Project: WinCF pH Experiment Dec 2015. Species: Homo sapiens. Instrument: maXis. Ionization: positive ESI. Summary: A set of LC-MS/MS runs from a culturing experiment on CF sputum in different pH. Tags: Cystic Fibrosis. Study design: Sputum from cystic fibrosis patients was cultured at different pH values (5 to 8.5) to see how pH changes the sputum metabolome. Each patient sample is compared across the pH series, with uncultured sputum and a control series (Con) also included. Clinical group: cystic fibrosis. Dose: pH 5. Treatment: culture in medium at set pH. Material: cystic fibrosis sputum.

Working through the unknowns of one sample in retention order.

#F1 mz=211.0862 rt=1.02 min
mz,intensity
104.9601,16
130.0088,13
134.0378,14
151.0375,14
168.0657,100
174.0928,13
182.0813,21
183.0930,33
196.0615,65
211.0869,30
Ion C13H11N2O+, likely [M+H]+ of C13H10N2O; structure open. Some main peaks are unassigned, so the spectrum may be mixed.

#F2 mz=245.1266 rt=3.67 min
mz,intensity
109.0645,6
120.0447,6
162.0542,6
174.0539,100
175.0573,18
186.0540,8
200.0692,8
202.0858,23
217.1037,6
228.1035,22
Ion C14H17N2O2+, likely [M+H]+ of C14H16N2O2; structure open. Confidence 0.81.

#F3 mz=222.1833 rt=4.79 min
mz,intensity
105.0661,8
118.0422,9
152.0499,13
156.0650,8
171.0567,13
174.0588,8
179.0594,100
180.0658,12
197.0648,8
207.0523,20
Best ion formula, uncertain: C14H24NO+. Some main peaks are unassigned, so the spectrum may be mixed.

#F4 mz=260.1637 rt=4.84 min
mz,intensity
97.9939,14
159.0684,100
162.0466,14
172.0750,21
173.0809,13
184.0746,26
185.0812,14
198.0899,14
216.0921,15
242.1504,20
Ion C16H22NO2+, likely [M+H]+ of C16H21NO2; structure open. Some main peaks are unassigned, so the spectrum may be mixed.

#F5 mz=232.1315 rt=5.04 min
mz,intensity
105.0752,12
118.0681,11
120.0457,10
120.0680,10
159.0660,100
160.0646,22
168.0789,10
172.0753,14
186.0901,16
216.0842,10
Mass differences fit C2H6O to 186.0901. Best ion formula, uncertain: C14H18NO2+. A better scan would help confirm this. Some main peaks are unassigned, so the spectrum may be mixed.

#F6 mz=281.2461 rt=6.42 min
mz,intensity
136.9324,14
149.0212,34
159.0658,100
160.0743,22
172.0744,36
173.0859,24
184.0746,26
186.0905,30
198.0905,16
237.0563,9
Best ion formula, uncertain: C18H33O2+. This spectrum alone may not be enough to confirm it. Some main peaks are unassigned, so the spectrum may be mixed.

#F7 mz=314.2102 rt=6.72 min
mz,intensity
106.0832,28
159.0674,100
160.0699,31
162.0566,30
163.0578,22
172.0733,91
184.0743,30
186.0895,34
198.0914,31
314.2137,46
Ion C20H28NO2+, likely [M+H]+ of C20H27NO2; structure open. Some main peaks are unassigned, so the spectrum may be mixed.

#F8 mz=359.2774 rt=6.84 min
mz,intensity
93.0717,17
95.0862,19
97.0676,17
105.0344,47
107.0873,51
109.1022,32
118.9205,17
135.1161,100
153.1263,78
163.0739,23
Assigned ions: 153.1263 C10H17O+, 135.1161 C10H15+. Best ion formula, uncertain: C20H39O5+.

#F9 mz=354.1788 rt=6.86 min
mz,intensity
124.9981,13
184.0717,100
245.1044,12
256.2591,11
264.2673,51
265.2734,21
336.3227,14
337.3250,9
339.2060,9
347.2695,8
Formula: undetermined. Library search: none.

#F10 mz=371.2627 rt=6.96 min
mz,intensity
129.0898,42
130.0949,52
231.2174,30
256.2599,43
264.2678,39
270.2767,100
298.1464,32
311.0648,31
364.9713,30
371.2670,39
Formula: undetermined. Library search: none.

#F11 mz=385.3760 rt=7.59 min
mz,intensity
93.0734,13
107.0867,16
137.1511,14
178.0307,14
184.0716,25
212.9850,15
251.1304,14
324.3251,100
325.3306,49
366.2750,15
Best ion formula, uncertain: C23H49N2O2+. Some main peaks are unassigned, so the spectrum may be mixed.

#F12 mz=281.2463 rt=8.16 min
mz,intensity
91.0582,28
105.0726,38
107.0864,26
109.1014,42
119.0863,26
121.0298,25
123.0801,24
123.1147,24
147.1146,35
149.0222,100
Best ion formula, uncertain: C18H33O2+. A better scan would help confirm this. Some main peaks are unassigned, so the spectrum may be mixed.

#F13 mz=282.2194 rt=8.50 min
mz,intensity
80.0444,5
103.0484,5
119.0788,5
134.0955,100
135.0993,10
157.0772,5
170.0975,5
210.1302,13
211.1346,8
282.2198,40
Likely DBDPA, CC(C)(C)c1ccc(Nc2ccc(C(C)(C)C)cc2)cc1 or a close isomer (C20H27N, [M+H]+). Confidence 0.75.
Possible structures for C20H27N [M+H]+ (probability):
DBDPA, CC(C)(C)c1ccc(Nc2ccc(C(C)(C)C)cc2)cc1: 0.43
N-phenyl-4-(2,4,4-trimethylpentan-2-yl)aniline, CC(C)(C)CC(C)(C)c1ccc(Nc2ccccc2)cc1: 0.21
not listed: 0.36

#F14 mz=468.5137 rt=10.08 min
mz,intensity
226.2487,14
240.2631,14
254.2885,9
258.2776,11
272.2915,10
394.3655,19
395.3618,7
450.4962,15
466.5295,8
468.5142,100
Best ion formula, uncertain: C31H66NO+. A better scan would help confirm this.

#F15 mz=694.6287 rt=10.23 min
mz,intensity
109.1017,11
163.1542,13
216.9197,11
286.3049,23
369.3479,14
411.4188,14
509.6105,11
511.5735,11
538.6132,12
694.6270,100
Best ion formula, uncertain: C43H84NO5+.

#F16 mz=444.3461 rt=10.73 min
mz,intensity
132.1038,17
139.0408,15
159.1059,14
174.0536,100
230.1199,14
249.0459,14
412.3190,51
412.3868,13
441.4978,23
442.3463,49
Mass differences fit CH4O to 412.3190. Formula: undetermined. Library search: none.

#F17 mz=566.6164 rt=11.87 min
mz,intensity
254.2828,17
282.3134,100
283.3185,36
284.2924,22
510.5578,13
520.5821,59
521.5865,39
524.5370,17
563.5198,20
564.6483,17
Mass differences fit C4H8 to 510.5578. Best ion formula, uncertain: C38H80NO+. A better scan would help confirm this. Confidence 0.65.

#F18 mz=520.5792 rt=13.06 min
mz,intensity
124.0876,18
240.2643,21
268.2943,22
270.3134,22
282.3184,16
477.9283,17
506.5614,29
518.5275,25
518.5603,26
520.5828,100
Fragments: 506.5614 C35H72N+, 270.3134 C18H40N+. Best ion formula, uncertain: C36H74N+. Some main peaks are unassigned, so the spectrum may be mixed.

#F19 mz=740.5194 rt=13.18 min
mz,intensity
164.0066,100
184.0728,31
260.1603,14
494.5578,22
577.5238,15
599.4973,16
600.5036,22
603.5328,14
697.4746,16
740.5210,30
Best ion formula, uncertain: C41H75NO8P+. Confidence 0.58.
